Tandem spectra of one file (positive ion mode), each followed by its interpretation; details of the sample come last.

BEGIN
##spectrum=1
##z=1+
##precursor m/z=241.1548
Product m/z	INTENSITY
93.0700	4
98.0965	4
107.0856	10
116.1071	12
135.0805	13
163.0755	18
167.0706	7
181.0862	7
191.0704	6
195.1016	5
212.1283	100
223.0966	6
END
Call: Fragments with one fitting formula: 167.0706 C9H11O3+, 135.0805 C9H11O+, 116.1071 C6H14NO+, 107.0856 C8H11+. Eluted at 6.2 min.

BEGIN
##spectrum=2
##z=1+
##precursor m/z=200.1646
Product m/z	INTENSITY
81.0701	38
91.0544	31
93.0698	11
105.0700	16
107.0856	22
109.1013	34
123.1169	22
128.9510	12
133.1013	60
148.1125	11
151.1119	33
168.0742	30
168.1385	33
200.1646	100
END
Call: Fragments with one fitting formula: 168.1385 C10H18NO+, 123.1169 C9H15+, 109.1013 C8H13+, 81.0701 C6H9+. Eluted at 6.7 min.

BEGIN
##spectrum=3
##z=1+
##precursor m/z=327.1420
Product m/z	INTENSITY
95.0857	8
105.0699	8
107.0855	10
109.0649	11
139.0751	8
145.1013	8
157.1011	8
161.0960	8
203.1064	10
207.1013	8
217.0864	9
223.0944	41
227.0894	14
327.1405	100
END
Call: Fragments with one fitting formula: 157.1011 C12H13+, 145.1013 C11H13+, 109.0649 C7H9O+, 107.0855 C8H11+, 105.0699 C8H9+, 95.0857 C7H11+. Eluted at 7.1 min.

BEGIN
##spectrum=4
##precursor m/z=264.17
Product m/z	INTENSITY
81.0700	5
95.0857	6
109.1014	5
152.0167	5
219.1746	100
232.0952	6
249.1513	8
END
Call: Fragments with one fitting formula: 109.1014 C8H13+, 95.0857 C7H11+, 81.0700 C6H9+. Eluted at 7.9 min.

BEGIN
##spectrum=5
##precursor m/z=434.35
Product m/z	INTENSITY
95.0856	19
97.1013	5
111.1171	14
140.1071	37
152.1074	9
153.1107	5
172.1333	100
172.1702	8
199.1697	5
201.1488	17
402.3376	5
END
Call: Fragments with one fitting formula: 172.1333 C9H18NO2+, 152.1074 C9H14NO+, 140.1071 C8H14NO+, 111.1171 C8H15+, 97.1013 C7H13+, 95.0856 C7H11+. Eluted at 11.5 min.

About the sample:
Source given for the study: environmental samples
Acquired on: Q Exactive
Study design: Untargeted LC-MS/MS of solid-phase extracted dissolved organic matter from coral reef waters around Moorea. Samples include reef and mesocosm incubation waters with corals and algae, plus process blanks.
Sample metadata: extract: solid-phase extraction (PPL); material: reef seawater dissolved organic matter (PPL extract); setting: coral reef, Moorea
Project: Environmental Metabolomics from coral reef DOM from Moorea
